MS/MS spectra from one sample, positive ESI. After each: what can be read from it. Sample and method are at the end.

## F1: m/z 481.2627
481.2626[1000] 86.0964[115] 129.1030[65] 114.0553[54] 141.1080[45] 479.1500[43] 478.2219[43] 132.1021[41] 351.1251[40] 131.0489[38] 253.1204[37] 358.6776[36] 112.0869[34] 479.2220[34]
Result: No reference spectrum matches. Formula: undetermined. Low-mass fragments fit 129.1030 C6H13N2O+, 114.0553 C5H8NO2+, 86.0964 C5H12N+. Eluted at 2.1 min.

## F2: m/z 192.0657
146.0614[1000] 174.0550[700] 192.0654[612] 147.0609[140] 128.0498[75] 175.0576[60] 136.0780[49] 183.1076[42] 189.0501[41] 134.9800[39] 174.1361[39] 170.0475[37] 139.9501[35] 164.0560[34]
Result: Ion formula C10H10NO3+; adduct and structure open. This scan alone may not settle the call. Eluted at 2.1 min.

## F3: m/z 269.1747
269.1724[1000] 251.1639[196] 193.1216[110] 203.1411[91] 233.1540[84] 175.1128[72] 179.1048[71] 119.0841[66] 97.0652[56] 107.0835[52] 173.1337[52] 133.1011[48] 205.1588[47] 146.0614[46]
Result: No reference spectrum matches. Formula: undetermined. Losses from the precursor: H2O to 251.1639, 2 H2O to 233.1540, CH2O2 + H2O to 205.1588. Low-mass fragments fit 133.1011 C10H13+, 97.0652 C6H9O+. Eluted at 2.0 min.

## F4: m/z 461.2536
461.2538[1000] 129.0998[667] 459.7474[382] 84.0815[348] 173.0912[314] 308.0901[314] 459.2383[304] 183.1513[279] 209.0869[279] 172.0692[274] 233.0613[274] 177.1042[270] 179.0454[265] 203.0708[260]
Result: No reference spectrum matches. Formula: undetermined. Low-mass fragments fit 84.0815 C5H10N+. Eluted at 2.0 min.

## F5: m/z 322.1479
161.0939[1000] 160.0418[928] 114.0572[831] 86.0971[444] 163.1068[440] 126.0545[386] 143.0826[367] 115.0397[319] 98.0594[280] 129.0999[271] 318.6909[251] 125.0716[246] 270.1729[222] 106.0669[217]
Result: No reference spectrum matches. Formula: undetermined. Low-mass fragments fit 125.0716 C6H9N2O+, 115.0397 C5H7O3+, 86.0971 C5H12N+. Eluted at 2.1 min.

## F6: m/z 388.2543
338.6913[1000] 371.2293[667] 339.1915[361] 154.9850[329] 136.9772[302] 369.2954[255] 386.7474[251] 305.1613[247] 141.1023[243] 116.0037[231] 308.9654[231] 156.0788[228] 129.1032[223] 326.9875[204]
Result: Ion formula C16H38NO9+; adduct and structure open. This scan alone may not settle the call. Eluted at 2.0 min.

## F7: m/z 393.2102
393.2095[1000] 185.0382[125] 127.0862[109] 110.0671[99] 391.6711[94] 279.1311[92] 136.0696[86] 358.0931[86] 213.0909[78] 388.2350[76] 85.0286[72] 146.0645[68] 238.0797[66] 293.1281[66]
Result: Best ion formula, uncertain: C16H34NaO9+. Another ion of the same compound would help confirm this. Eluted at 2.0 min.

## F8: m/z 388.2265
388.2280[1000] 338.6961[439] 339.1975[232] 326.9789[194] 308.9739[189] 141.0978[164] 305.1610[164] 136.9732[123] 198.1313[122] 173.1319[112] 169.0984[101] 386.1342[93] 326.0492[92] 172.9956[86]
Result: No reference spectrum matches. Formula: undetermined. Eluted at 2.0 min.

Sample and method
Species: Mus musculus
Acquired on: maXis
Dataset: CalTech murine model autism study
Accession: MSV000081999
